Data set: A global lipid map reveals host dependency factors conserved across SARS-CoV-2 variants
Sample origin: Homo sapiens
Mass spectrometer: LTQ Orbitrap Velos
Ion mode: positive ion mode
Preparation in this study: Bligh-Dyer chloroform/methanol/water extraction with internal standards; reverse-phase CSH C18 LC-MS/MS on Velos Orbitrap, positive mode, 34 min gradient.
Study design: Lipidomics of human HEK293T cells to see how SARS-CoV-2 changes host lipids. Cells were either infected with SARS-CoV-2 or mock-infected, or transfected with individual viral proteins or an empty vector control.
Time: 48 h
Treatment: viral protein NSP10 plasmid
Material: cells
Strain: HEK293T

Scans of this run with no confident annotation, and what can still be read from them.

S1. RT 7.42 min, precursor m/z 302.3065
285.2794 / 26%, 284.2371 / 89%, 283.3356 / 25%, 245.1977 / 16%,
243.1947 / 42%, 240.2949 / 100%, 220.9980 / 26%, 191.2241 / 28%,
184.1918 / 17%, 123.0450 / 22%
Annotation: Composition C18H40NO2+; not identified further. Some main peaks are unassigned, so the spectrum may be mixed.

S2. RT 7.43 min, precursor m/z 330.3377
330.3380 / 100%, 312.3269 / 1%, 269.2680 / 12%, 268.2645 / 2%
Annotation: Composition C20H44NO2+; not identified further. A better scan would help confirm this.

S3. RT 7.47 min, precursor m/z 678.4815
601.9164 / 6%, 335.2596 / 6% <C21H35O3+>, 291.2324 / 78% <C19H31O2+>, 247.2069 / 56% <C17H27O+>,
177.1125 / 28% <C8H17O4+>, 165.0914 / 24% <C10H13O2+>, 147.0821 / 15%, 133.0865 / 100% <C6H13O3+>,
131.0711 / 9% <C6H11O3+>, 121.0655 / 13% <C8H9O+>
Annotation: Tentatively CCCCCCCCCc1ccc(OCCOCCOCCOCCOCCOCCOCCOCCOCCOCCO)cc1 or a related isomer (C35H64O11, [M+NH4]+).
Chance of each structure for C35H64O11 [M+NH4]+: CCCCCCCCCc1ccc(OCCOCCOCCOCCOCCOCCOCCOCCOCCOCCO)cc1 (0.34); CC(C)CC(C)CC(C)c1ccc(OCCOCCOCCOCCOCCOCCOCCOCCOCCOCCO)cc1 (0.06); CCC(C)CCC(CC)c1ccc(OCCOCCOCCOCCOCCOCCOCCOCCOCCOCCO)cc1 (0.06); CCCCCCC(C)(C)c1ccc(OCCOCCOCCOCCOCCOCCOCCOCCOCCOCCO)cc1 (0.04); CC(C)CCCCCCc1ccc(OCCOCCOCCOCCOCCOCCOCCOCCOCCOCCO)cc1 (0.03); other (0.47)

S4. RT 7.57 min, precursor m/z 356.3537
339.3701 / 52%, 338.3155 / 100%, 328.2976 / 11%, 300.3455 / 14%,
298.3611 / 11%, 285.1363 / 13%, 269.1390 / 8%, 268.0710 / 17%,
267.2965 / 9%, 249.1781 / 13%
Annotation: Tentative composition C22H46NO2+. Some main peaks are unassigned, so the spectrum may be mixed.

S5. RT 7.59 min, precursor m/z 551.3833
551.3828 / 21% <precursor>, 492.3096 / 100% <C29H43NNaO4+ loss of C3H9N>, 368.3166 / 5% <C22H42NO3+>, 346.3346 / 54% <C23H42N2+•>,
146.9824 / 95%, 104.1074 / 5% <C5H14NO+>
Annotation: Tentative composition C32H52N2NaO4+. This ion alone may not settle the call.

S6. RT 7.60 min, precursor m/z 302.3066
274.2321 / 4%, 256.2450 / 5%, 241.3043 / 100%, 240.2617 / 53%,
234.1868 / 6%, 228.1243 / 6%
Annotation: Composition C18H40NO2+; not identified further. A better scan would help confirm this. Some main peaks are unassigned, so the spectrum may be mixed.

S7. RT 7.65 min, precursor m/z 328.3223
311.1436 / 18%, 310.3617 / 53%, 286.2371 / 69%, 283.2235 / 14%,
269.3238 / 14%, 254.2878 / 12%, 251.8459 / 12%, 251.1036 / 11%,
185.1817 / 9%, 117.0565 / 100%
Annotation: Tentative composition C20H42NO2+. Some main peaks are unassigned, so the spectrum may be mixed.

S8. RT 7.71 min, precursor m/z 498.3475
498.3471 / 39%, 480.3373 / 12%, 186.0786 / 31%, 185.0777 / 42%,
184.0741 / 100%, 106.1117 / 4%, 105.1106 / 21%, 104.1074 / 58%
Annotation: Tentative composition C24H51NO7P+. What was isolated is the M+2 isotope of that ion.
